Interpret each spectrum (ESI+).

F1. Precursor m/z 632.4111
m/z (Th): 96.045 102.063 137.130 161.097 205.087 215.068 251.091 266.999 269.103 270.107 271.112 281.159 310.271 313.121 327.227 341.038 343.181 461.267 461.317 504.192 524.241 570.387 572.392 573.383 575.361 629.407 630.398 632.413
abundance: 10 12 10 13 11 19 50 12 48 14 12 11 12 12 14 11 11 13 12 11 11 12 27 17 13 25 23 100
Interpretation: Precursor loses C2H4O2 to 572.392. Tentative composition C36H58NO8+. A better scan would help confirm this. tR 9.1 min.

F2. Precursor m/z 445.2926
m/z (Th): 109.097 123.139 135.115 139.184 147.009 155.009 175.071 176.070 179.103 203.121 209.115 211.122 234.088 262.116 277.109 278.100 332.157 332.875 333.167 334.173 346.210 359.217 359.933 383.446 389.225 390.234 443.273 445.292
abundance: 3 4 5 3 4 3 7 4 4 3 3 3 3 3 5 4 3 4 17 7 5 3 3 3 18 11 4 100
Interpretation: Tentative composition C25H42NaO5+. Another ion of the same compound would help confirm this. tR 8.9 min.

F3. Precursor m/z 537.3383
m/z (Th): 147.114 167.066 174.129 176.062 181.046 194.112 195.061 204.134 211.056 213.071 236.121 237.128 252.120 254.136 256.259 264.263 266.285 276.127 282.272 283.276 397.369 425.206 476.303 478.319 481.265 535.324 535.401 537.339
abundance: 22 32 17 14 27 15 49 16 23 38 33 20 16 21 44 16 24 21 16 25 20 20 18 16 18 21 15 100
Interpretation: Tentative composition C28H50NaO8+. The call may need more than this one scan. tR 9.2 min.

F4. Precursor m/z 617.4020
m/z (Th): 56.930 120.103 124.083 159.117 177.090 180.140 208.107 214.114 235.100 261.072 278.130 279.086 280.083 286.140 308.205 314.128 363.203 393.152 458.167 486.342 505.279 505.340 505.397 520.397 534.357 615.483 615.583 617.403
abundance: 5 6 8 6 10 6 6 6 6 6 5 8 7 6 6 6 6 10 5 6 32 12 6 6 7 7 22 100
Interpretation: Low-mass fragments fit 159.117 C12H15+, 120.103 C5H14NO2+. No formula scored well. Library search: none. tR 10.0 min.

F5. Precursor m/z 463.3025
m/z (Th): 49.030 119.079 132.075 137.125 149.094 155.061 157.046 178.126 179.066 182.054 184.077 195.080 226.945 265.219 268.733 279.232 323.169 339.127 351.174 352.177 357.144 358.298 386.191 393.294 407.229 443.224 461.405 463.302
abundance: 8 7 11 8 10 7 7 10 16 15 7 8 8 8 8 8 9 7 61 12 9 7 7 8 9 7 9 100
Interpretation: Tentative composition C25H44NaO6+. tR 9.5 min.

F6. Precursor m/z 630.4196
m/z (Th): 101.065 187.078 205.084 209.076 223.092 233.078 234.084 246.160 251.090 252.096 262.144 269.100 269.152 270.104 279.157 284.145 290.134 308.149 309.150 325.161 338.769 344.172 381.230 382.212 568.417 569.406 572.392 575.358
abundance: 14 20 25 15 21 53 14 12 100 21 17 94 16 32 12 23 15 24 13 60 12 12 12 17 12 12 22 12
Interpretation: Tentative composition C33H60NO10+. A better scan would help confirm this. tR 9.4 min.

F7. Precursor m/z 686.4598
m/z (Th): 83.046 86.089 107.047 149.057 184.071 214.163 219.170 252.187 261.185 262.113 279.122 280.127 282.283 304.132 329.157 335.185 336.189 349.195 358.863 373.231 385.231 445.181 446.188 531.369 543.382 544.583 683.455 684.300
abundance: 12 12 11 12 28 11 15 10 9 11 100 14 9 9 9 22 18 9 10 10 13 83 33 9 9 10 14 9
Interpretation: Ion C40H64NO8+, likely [M+NH4]+ of C40H60O8; structure open. Class: Benzene and substituted derivatives. A better scan would help confirm this. tR 9.3 min.
Ranked candidates for C40H60O8 [M+NH4]+: CC(C)(C)c1cc(CCC(=O)OCC2(COC(=O)CCc3cc(C(C)(C)C)c(O)c(C(C)(C)C)c3)COCOC2)cc(C(C)(C)C)c1O (in silico) 15%; CC(COC=O)(COC(=O)CCc1cc(C(C)(C)C)c(O)c(C(C)(C)C)c1)COC(=O)CCc1cc(C(C)(C)C)c(O)c(C(C)(C)C)c1 4%; something else 81%

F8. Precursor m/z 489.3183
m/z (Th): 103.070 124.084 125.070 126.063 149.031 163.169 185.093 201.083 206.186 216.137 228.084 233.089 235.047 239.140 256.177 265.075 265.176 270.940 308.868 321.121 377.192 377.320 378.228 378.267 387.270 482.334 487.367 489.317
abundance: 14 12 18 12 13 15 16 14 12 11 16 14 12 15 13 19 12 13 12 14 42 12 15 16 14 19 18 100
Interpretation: Tentative composition C27H46NaO6+. Another ion of the same compound would help confirm this. Some main peaks are unassigned, so the spectrum may be mixed. tR 9.3 min.

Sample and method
Study organism: Homo sapiens
Mass spectrometer: maXis
Preparation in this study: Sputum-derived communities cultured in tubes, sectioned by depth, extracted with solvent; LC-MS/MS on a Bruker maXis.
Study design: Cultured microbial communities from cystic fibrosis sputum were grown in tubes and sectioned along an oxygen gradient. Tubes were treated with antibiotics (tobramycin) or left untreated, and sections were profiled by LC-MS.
Material: sputum culture section
Treatment: tobramycin
Study: 3D WinCF Tubes
Tags: cystic fibrosis
Repository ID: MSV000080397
